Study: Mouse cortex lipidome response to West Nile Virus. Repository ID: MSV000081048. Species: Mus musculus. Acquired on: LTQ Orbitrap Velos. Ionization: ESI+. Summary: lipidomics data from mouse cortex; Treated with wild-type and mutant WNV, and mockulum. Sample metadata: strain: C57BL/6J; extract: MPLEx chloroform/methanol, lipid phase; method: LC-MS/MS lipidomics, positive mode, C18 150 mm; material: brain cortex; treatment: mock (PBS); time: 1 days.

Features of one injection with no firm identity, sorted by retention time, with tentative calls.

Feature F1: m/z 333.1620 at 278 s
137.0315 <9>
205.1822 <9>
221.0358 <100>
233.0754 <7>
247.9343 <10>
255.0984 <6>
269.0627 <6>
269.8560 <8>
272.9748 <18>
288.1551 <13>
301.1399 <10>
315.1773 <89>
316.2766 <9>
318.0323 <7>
Ion formula probably C18H25N2O2S+.

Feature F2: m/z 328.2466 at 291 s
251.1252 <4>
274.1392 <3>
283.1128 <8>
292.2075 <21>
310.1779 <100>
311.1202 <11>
Composition C18H34NO4+; not identified further. A better scan would help confirm this. Some main peaks are unassigned, so the spectrum may be mixed.

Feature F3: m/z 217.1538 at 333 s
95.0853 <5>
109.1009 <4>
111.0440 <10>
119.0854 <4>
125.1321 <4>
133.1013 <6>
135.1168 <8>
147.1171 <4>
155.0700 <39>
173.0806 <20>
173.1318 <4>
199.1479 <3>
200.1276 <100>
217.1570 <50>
Ranked ion formulas (unconfirmed): C10H21N2O3+ (61% of fragment height). If right, neutral C10H20N2O3, [M+H]+. If C10H21N2O3+: main product ions: 200.1276 C10H18NO3+, 125.1321 C9H17+, 111.0440 C6H7O2+, 109.1009 C8H13+, 95.0853 C7H11+. Neutral losses: NH3 to 200.1276.

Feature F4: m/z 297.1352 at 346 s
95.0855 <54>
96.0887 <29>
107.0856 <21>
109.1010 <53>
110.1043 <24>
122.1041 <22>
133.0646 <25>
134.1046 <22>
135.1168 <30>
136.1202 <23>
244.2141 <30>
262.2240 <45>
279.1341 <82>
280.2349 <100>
Low-mass fragments fit 135.1168 C10H15+, 109.1010 C8H13+, 107.0856 C8H11+, 95.0855 C7H11+.

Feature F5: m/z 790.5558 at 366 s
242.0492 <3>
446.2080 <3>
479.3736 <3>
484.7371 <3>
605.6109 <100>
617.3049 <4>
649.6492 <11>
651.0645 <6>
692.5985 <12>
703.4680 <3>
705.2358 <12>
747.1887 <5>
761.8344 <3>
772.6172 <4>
Ion formula probably C42H81NO10P+.

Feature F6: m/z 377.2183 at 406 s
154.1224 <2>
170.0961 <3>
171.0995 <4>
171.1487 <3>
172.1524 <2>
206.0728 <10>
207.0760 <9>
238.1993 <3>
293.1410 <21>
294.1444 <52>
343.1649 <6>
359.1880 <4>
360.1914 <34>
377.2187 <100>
Ranked ion formulas (unconfirmed): C19H29N4O4+ (77% of fragment height). Low-mass fragments fit 170.0961 C12H12N+.

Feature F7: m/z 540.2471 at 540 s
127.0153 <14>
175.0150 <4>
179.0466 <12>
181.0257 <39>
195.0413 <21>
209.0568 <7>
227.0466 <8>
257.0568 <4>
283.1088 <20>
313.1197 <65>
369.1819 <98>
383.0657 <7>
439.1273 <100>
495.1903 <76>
Ranked ion formulas (unconfirmed): C23H44NO9P2+ (98% of fragment height). Neutral losses: C2H7N to 495.1903.

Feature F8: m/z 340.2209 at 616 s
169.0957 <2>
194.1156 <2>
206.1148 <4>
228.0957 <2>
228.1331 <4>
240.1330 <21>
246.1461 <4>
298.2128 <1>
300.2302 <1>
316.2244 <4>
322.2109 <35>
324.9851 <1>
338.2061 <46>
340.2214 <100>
Ranked ion formulas (unconfirmed): C17H30N3O4+ (53% of fragment height). If right, neutral C17H29N3O4, [M+H]+. If C17H30N3O4+: main product ions: 322.2109 C17H28N3O3+, 240.1330 C11H18N3O3+, 228.1331 C10H18N3O3+. Neutral losses: H2O to 322.2109.

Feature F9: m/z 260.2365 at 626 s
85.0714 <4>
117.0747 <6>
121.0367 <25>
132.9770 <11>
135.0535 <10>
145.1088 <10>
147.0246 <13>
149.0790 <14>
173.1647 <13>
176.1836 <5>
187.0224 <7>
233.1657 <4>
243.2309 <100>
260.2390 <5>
Composition C18H30N+; not identified further. A better scan would help confirm this. Some main peaks are unassigned, so the spectrum may be mixed.

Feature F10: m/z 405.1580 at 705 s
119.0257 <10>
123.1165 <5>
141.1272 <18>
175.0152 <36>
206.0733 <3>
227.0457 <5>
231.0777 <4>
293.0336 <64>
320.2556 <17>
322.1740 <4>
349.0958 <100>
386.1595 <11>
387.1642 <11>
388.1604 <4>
Neutral losses: C4H8 to 349.0958. Low-mass fragments fit 141.1272 C9H17O+.

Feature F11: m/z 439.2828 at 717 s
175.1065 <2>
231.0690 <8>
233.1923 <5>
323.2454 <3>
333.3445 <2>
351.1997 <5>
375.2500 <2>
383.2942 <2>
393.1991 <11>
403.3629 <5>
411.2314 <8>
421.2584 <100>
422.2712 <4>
Ion formula probably C28H39O4+. A better scan would help confirm this. Some main peaks are unassigned, so the spectrum may be mixed.

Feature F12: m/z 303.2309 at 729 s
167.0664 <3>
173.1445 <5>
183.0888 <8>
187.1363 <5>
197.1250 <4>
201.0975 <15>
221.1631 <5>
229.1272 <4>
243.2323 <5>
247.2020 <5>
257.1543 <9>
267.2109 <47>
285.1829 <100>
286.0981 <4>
Ion formula probably C20H31O2+. Some main peaks are unassigned, so the spectrum may be mixed.

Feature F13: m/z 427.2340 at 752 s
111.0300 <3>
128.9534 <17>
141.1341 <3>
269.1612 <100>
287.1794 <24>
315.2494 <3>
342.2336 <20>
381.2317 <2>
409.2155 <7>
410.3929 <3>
Ranked ion formulas (unconfirmed): C26H32N2NaO2+ (54% of fragment height).

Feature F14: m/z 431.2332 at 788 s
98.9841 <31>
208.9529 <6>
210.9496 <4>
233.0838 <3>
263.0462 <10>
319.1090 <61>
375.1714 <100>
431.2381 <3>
Ranked ion formulas (unconfirmed): C25H36O4P+ (81% of fragment height). Neutral losses: C4H8 to 375.1714.

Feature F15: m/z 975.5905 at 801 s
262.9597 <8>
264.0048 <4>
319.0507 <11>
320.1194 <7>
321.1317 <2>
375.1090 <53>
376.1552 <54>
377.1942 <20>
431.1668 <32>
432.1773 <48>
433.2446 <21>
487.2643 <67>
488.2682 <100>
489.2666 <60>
Ion formula probably C58H87O8P2+. What was isolated is the M+2 isotope of that ion.

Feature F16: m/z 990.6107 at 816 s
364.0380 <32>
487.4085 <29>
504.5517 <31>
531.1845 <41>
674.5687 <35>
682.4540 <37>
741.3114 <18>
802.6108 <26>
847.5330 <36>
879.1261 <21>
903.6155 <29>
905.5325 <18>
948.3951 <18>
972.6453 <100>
Ion formula probably C58H90NO8P2+. This ion alone may not settle the call.

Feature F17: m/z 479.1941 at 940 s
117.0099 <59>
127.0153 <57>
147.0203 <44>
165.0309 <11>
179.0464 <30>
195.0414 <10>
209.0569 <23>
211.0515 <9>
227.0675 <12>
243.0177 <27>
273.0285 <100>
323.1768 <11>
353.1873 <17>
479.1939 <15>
Likely formula C21H36O8P2 ([M+H]+, ion C21H37O8P2+).
Assigned peaks: m/z 479.1939 precursor | m/z 353.1873 C19H30O4P+ | m/z 323.1768 C18H28O3P+ | m/z 273.0285 C7H15O7P2+ | m/z 243.0177 C6H13O6P2+ | m/z 211.0515 C10H12O3P+ | m/z 209.0569 C7H14O5P+ | m/z 195.0414 C6H12O5P+ | m/z 179.0464 C6H12O4P+ | m/z 165.0309 C5H10O4P+ | m/z 147.0203 C5H8O3P+ | m/z 127.0153 C2H8O4P+
Chance of each structure for C21H36O8P2 [M+H]+: COP(=O)(OC)OCC1(CO)COP(Oc2ccc(C(C)(C)C)cc2C(C)(C)C)OC1 (in silico), p=0.13 | none of these, p=0.87

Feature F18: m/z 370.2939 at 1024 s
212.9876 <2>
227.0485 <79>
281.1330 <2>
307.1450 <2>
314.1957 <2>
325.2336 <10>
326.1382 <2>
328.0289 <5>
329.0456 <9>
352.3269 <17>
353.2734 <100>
Ion formula probably C21H40NO4+. Some main peaks are unassigned, so the spectrum may be mixed.

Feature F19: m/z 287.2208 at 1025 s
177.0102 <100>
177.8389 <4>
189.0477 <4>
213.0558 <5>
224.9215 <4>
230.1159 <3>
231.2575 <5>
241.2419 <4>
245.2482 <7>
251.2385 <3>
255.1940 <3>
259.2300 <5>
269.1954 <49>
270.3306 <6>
Ion formula probably C16H31O4+. Some main peaks are unassigned, so the spectrum may be mixed.

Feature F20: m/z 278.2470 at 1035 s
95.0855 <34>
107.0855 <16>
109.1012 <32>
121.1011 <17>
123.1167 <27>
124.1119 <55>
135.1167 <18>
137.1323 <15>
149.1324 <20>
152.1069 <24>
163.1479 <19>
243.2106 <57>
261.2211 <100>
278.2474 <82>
Tentatively the lipid FA 18:3 amide (C18H31NO, [M+H]+).
Assigned peaks: m/z 278.2474 precursor | m/z 261.2211 C18H29O+ (loss of NH3) | m/z 243.2106 C18H27+ (loss of H2O + NH3) | m/z 163.1479 C12H19+ | m/z 152.1069 C9H14NO+ | m/z 149.1324 C11H17+ | m/z 137.1323 C10H17+ | m/z 135.1167 C10H15+ | m/z 124.1119 C8H14N+ | m/z 123.1167 C9H15+ | m/z 121.1011 C9H13+ | m/z 109.1012 C8H13+ | m/z 107.0855 C8H11+ | m/z 95.0855 C7H11+

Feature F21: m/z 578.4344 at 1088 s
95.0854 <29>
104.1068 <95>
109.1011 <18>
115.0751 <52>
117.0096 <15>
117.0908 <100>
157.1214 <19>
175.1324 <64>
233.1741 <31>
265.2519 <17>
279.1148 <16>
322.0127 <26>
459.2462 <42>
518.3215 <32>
Low-mass fragments fit 117.0908 C6H13O2+, 109.1011 C8H13+, 104.1068 C5H14NO+, 95.0854 C7H11+. Often a marker: 104.1068 (choline); isomers are possible.

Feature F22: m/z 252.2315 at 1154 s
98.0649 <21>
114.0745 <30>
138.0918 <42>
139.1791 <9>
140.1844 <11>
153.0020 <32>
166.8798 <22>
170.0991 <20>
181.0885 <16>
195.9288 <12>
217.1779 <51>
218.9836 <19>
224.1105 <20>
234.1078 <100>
Low-mass fragments fit 138.0918 C8H12NO+.

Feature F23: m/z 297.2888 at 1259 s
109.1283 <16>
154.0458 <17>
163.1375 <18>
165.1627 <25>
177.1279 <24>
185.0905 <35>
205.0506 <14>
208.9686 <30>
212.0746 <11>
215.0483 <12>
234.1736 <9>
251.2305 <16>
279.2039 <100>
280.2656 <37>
Ion formula probably C18H37N2O+. Some main peaks are unassigned, so the spectrum may be mixed.

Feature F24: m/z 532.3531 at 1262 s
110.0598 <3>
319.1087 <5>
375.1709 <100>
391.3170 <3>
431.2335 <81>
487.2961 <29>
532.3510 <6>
Ranked ion formulas (unconfirmed): C31H51NO4P+ (94% of fragment height). If right, neutral C31H50NO4P, [M+H]+. If C31H51NO4P+: fragments: 487.2961 C29H44O4P+, 431.2335 C25H36O4P+, 375.1709 C21H28O4P+, 319.1087 C17H20O4P+. Neutral losses: C2H7N to 487.2961.

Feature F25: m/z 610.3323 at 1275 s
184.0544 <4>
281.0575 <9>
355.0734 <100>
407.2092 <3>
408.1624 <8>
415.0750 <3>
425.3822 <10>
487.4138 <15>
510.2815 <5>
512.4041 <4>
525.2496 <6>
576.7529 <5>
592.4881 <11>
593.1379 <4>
Reads as siloxane background ion. A better scan would help confirm this.

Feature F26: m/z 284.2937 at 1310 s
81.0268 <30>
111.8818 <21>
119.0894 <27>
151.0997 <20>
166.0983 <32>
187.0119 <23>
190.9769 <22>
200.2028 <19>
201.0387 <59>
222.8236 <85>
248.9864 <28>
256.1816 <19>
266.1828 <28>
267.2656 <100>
Ion formula probably C18H38NO+.

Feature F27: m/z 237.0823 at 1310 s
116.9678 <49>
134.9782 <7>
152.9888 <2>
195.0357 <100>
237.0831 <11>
Likely calcium adduct ion: CaC8H21O3S+.

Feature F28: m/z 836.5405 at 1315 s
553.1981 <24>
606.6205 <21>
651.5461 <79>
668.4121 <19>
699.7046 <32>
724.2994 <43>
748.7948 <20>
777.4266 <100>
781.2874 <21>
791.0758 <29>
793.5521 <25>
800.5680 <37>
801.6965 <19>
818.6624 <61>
Ion formula probably C46H79NO10P+. Some main peaks are unassigned, so the spectrum may be mixed.

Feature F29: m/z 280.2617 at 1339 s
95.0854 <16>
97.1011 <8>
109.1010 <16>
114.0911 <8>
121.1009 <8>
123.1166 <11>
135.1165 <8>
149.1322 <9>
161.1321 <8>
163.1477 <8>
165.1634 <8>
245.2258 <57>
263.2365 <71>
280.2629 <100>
Likely the lipid FA 18:2 amide (C18H33NO, [M+H]+).
Assigned peaks: m/z 280.2629 precursor | m/z 263.2365 C18H31O+ (loss of NH3) | m/z 245.2258 C18H29+ (loss of H2O + NH3) | m/z 165.1634 C12H21+ | m/z 163.1477 C12H19+ | m/z 149.1322 C11H17+ | m/z 135.1165 C10H15+ | m/z 123.1166 C9H15+ | m/z 121.1009 C9H13+ | m/z 114.0911 C6H12NO+ | m/z 109.1010 C8H13+ | m/z 97.1011 C7H13+ | m/z 95.0854 C7H11+
